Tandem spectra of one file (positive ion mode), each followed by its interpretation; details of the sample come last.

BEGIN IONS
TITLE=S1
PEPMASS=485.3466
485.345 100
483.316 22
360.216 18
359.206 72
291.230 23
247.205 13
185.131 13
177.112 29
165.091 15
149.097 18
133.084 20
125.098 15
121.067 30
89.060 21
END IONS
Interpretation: Best ion formula, uncertain: C27H49O7+. Observed at 6.8 min.

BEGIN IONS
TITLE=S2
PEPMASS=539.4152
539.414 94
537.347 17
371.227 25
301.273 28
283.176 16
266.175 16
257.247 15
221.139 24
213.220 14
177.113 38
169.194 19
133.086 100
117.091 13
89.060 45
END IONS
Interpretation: Tentatively Octaethylene glycol monododecyl ether, CCCCCCCCCCCCOCCOCCOCCOCCOCCOCCOCCOCCO or a related isomer (C28H58O9, [M+H]+). Class: Organooxygen compounds. Confidence 0.67. Observed at 6.9 min.
Fragment ions: m/z 89.060 C4H9O2+ | m/z 117.091 C6H13O2+ | m/z 133.086 C6H13O3+ | m/z 177.113 C8H17O4+ | m/z 221.139 C10H21O5+ | m/z 257.247 C16H33O2+ | m/z 283.176 C12H27O7+ | m/z 301.273 C18H37O3+ | m/z 371.227 C16H35O9+ | m/z 539.414 C28H59O9+ (precursor)
Chance of each structure for C28H58O9 [M+H]+: Octaethylene glycol monododecyl ether, CCCCCCCCCCCCOCCOCCOCCOCCOCCOCCOCCOCCO, p=0.67 | something else, p=0.33

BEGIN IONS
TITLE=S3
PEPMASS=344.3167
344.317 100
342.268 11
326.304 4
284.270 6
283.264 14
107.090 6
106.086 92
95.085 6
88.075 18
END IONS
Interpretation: [M+H]+ of C20H41NO3; probably N,N-bis(2-hydroxyethyl)hexadecanamide, CCCCCCCCCCCCCCCC(=O)N(CCO)CCO or a near isomer. Confidence 0.74. Observed at 6.9 min.
Fragment ions: m/z 88.075 C4H10NO+ | m/z 95.085 C7H11+ | m/z 106.086 C4H12NO2+ | m/z 283.264 C18H35O2+ loss of C2H7NO | m/z 326.304 C20H40NO2+ loss of H2O | m/z 344.317 C20H42NO3+ (precursor)
Chance of each structure for C20H41NO3 [M+H]+: N,N-bis(2-hydroxyethyl)hexadecanamide, CCCCCCCCCCCCCCCC(=O)N(CCO)CCO, p=0.74 | something else, p=0.26

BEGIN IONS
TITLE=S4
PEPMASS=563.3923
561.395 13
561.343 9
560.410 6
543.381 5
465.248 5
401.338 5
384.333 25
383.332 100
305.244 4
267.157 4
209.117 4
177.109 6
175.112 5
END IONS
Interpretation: Best ion formula, uncertain: C33H55O7+. A better scan would help confirm this. Confidence 0.84. Observed at 7.0 min.
Fragment ions: m/z 175.112 C12H15O+ | m/z 209.117 C12H17O3+ | m/z 383.332 C27H43O+

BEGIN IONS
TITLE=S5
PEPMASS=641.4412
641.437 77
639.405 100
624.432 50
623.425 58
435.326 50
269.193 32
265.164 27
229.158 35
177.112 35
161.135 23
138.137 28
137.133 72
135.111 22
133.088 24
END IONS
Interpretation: By mass alone: 137.133 C10H17+. Observed at 7.1 min.

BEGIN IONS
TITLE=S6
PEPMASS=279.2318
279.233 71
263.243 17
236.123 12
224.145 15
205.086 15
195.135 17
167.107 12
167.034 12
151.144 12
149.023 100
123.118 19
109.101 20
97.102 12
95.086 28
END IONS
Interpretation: Best ion formula, uncertain: C18H31O2+. Some main peaks are unassigned, so the spectrum may be mixed. Observed at 7.2 min.

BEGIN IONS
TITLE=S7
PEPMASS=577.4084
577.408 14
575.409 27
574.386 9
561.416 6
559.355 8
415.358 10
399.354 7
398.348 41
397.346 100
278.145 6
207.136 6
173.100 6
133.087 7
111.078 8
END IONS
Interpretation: Best ion formula, uncertain: C34H57O7+. A better scan would help confirm this. Confidence 0.81. Observed at 7.3 min.
Fragment ions: m/z 397.346 C28H45O+ | m/z 415.358 C28H47O2+ | m/z 577.408 C34H57O7+ (precursor)
Chance of each structure for C34H56O7 [M+H]+: CC(C)C(C)CCC(C)C1CCC2C3CC=C4CC(OC5OC(CO)C(O)C(O)C5O)CCC4(C)C3C(=O)CC12C, p=0.09 | CC1CCC2(CC3CC4C5CCC6CC(OC7OC(CO)C(O)C(O)C7O)CCC6(C)C5CCC4(C)C3C2C)OC1, p=0.05 | something else, p=0.86

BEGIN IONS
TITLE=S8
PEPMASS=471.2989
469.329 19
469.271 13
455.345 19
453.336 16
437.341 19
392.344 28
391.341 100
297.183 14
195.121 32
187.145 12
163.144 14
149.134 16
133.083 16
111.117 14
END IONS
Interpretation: Composition C22H47O8S+; not identified further. A better scan would help confirm this. Observed at 7.3 min.

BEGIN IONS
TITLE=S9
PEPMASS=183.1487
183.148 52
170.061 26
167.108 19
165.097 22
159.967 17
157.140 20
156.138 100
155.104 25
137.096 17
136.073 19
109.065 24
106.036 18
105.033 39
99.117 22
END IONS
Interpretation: Composition C10H19N2O+; not identified further. A better scan would help confirm this. Some main peaks are unassigned, so the spectrum may be mixed. Observed at 7.3 min.

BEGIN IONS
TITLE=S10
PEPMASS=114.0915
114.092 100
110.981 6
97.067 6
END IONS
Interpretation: Composition C6H12NO+; not identified further. A better scan would help confirm this. Observed at 7.4 min.

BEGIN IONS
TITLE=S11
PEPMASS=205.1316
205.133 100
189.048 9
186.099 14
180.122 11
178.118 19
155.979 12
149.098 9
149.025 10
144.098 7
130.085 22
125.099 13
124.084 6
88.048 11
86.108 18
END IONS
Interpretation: Best ion formula, uncertain: C10H18N2NaO+. Another ion of the same compound would help confirm this. Observed at 7.4 min.

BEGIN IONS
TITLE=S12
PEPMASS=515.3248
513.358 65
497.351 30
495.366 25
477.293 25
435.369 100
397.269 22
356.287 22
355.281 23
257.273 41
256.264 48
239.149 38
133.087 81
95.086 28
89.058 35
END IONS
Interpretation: Composition C24H51O9S+; not identified further. A better scan would help confirm this. Observed at 7.4 min.

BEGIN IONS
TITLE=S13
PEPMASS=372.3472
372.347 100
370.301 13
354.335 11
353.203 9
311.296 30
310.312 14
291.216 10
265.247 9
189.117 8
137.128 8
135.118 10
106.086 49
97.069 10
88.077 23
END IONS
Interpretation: Composition C22H46NO3+; not identified further. Observed at 7.6 min.

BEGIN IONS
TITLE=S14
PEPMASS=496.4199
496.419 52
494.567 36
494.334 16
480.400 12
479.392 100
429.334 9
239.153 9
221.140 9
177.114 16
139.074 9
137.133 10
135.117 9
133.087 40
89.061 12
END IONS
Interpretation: Best ion formula, uncertain: C26H58NO7+. A better scan would help confirm this. Confidence 0.72. Observed at 7.6 min.
Fragment ions: m/z 135.117 C10H15+ | m/z 137.133 C10H17+ | m/z 479.392 C26H55O7+ loss of NH3 | m/z 496.419 C26H58NO7+ (precursor)
Chance of each structure for C26H54O7 [M+NH4]+: 3,6,9,12,15,18-Hexaoxadotriacontan-1-ol, CCCCCCCCCCCCCCOCCOCCOCCOCCOCCOCCO, p=0.24 | something else, p=0.76

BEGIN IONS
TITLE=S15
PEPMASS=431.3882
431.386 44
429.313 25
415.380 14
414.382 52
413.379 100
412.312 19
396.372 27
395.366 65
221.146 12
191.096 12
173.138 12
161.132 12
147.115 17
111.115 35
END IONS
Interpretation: Composition C29H51O2+; not identified further. Observed at 8.2 min.

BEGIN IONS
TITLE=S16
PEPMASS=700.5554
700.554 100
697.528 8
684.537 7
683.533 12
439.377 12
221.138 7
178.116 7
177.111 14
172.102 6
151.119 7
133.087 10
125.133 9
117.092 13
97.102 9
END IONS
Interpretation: Best ion formula, uncertain: C36H78NO11+. Observed at 8.2 min.

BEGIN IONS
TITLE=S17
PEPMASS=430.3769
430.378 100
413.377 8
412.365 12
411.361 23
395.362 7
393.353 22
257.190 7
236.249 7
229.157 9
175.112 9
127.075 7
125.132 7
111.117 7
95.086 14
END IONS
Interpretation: Mass differences fit H2O to 412.365. By mass alone: 125.132 C9H17+, 111.117 C8H15+, 95.086 C7H11+. Observed at 9.0 min.

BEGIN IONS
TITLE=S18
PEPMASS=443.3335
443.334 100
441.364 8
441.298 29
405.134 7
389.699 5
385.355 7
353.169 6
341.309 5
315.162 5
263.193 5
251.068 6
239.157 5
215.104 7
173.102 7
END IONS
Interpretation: By mass alone: 173.102 C6H13N4O2+. Observed at 9.2 min.

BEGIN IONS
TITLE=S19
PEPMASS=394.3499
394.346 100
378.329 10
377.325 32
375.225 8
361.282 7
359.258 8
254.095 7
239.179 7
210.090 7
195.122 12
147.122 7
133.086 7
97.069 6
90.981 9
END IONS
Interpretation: Not annotated. Observed at 9.3 min.

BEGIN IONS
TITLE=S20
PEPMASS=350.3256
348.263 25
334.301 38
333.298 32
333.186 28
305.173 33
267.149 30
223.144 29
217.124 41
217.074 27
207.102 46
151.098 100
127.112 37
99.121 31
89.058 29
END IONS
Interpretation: Best ion formula, uncertain: C19H44NO4+. A better scan would help confirm this. Observed at 9.4 min.

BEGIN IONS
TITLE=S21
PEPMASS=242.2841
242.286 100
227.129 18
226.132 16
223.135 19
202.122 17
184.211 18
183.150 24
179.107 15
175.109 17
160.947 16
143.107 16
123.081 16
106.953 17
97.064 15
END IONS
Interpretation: Not annotated. Observed at 9.4 min.

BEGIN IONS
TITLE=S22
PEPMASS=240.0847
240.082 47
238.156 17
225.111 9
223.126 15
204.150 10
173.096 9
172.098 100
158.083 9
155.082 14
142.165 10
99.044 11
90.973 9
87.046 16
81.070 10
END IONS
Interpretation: By mass alone: 81.070 C6H9+. Observed at 9.4 min.

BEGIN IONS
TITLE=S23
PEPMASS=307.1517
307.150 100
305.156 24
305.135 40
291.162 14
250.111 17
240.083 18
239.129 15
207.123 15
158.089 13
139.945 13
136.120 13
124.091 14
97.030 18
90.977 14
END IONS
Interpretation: Best ion formula, uncertain: C15H24NaO5+. A better scan would help confirm this. Observed at 9.8 min.

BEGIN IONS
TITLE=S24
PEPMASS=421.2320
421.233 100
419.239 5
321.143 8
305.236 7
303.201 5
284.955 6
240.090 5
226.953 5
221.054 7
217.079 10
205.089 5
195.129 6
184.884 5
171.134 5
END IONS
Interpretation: Best ion formula, uncertain: C18H39NaO7P+. Observed at 9.9 min.

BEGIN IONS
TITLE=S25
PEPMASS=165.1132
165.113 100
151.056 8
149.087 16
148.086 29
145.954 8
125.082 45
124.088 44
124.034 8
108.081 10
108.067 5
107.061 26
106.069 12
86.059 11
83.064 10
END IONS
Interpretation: Composition C8H13N4+; not identified further. A better scan would help confirm this. Confidence 0.94. Observed at 10.0 min.
Fragment ions: m/z 107.061 C6H7N2+ loss of C2H6N2 | m/z 108.081 C7H10N+ loss of CH3N3 | m/z 124.088 C6H10N3+ loss of C2H3N | m/z 125.082 C5H9N4+ loss of C3H4 | m/z 165.113 C8H13N4+ (precursor)

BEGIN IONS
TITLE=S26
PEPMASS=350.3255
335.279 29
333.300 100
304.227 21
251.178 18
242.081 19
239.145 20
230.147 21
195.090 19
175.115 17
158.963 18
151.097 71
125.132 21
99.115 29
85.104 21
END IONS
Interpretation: Mass differences fit NH3 to 333.300. By mass alone: 125.132 C9H17+. Observed at 10.0 min.

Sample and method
Listed for the study as a whole: Homo sapiens, environmental samples
Acquired on: maXis
Preparation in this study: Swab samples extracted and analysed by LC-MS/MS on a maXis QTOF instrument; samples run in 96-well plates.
Material: house floor surface
Dataset: Amazon skin and environmental samples
Keywords: Amazon, skin, environment
